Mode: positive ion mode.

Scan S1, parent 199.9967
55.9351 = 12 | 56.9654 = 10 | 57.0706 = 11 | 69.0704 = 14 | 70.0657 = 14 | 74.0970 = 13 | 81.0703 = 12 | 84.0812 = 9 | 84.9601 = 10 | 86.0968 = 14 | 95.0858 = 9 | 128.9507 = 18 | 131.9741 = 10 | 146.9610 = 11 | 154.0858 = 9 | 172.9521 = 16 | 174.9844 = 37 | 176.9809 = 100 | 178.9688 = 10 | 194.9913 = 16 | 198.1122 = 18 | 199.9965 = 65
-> Likely iron adduct ion: FeC2H9N4O2Na+. Confidence 0.93. Retention time: 54 s.

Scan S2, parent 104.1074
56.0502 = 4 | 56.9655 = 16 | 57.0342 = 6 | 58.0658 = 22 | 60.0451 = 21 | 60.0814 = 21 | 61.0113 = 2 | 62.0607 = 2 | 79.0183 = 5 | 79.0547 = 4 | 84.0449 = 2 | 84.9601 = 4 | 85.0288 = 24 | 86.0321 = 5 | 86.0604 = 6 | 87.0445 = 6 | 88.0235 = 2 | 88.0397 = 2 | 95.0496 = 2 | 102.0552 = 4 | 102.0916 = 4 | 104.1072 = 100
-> Best ion formula, uncertain: C5H14NO+. Retention time: 55 s.

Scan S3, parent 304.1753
67.0547 = 12 (C5H7+) | 69.0341 = 18 (C4H5O+) | 69.0705 = 14 (C5H9+) | 70.0657 = 47 (C4H8N+) | 72.0814 = 14 (C4H10N+) | 81.0703 = 17 (C6H9+) | 84.0448 = 15 (C4H6NO+) | 84.0812 = 20 (C5H10N+) | 85.0288 = 30 (C4H5O2+) | 86.0968 = 69 (C5H12N+) | 88.0397 = 12 (C3H6NO2+) | 93.0702 = 16 (C7H9+) | 95.0859 = 15 (C7H11+) | 107.0855 = 11 (C8H11+) | 113.0598 = 100 (C6H9O2+) | 125.0598 = 10 (C7H9O2+) | 127.0502 = 24 | 132.1016 = 26 (C6H14NO2+) | 173.0556 = 10 | 186.0899 = 11 | 223.0551 = 22 | 304.1756 = 27 (precursor)
-> Best ion formula, uncertain: C14H26NO6+. Confidence 0.67. Retention time: 54 s.

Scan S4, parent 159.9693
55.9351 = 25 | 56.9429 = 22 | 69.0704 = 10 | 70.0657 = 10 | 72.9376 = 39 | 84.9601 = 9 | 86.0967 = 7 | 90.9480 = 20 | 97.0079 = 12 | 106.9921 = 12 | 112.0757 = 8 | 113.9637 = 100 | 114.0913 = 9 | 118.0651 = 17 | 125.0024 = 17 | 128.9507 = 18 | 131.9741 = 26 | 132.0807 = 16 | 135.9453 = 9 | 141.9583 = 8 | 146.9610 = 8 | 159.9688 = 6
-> Likely inorganic or metal-containing ion. Confidence 0.80. Retention time: 54 s.

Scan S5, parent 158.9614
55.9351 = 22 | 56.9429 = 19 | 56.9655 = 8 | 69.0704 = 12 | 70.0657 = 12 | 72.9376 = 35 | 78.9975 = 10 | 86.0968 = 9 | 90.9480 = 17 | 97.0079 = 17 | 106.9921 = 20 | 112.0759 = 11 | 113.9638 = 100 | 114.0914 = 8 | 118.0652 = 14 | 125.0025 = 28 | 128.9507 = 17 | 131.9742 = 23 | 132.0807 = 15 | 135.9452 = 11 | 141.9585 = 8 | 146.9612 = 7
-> Likely iron adduct ion: FeC3H5NO3+. Confidence 0.97. Retention time: 55 s.

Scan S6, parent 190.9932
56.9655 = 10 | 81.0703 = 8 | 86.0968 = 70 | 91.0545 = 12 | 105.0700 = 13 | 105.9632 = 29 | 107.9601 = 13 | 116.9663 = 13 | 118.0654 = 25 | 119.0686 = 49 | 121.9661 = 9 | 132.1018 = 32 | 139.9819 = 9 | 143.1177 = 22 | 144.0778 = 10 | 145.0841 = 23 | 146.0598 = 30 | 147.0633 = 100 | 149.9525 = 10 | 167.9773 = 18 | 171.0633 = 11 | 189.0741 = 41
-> Likely inorganic or metal-containing ion. A better scan would help confirm this. Confidence 0.78. Retention time: 54 s.

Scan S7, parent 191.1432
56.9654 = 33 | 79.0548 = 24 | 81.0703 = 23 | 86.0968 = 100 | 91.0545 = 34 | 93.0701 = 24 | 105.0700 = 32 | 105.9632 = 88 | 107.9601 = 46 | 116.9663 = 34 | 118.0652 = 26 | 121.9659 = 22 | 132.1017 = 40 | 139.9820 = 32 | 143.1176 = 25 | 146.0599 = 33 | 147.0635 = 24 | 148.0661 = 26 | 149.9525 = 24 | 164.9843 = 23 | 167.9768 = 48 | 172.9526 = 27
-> Low-mass fragments fit 118.0652 C8H8N+, 105.0700 C8H9+, 93.0701 C7H9+, 91.0545 C7H7+, 81.0703 C6H9+, 79.0548 C6H7+. Retention time: 55 s.

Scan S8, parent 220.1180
57.0706 = 9 (C4H9+) | 67.0548 = 6 (C5H7+) | 69.0704 = 6 (C5H9+) | 70.0293 = 7 (C3H4NO+) | 72.0450 = 9 (C3H6NO+) | 85.0652 = 10 (C5H9O+) | 90.0553 = 100 (C3H8NO2+) | 95.0494 = 7 (C6H7O+) | 98.0239 = 13 (C4H4NO2+) | 103.0757 = 7 (C5H11O2+ (piece *C(O)C(C)(C)CO)) | 116.0342 = 13 (C4H6NO3+ (piece *C(=O)NCCC(=O)O)) | 124.0757 = 17 (C7H10NO+ loss of C2H8O4) | 136.9309 = 22 | 142.0862 = 6 (C7H12NO2+ loss of C2H6O3) | 154.9415 = 48 | 172.9524 = 64 | 184.0967 = 20 (C9H14NO3+ loss of 2 H2O) | 190.9634 = 14 | 195.9683 = 9 | 196.9335 = 7 | 202.1073 = 31 (C9H16NO4+ loss of H2O) | 220.1174 = 51 (precursor)
-> [M+H]+ of C9H17NO5, probably pantothenic acid, CC(C)(CO)C(O)C(=O)NCCC(=O)O. Likely class: Organooxygen compounds. Confidence 0.85. Retention time: 55 s.
Candidates for C9H17NO5 [M+H]+, with the chance of each: 85% pantothenic acid, CC(C)(CO)C(O)C(=O)NCCC(=O)O | 15% something else

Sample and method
Source: Mus musculus
Acquired on: Q Exactive Plus
This injection: material: oesophagus; strain: C3H/HeJ; time: 17 days after infection; health: acute Chagas disease; treatment: infected, vehicle (water); method: C8 column, positive mode, Q Exactive Plus
Data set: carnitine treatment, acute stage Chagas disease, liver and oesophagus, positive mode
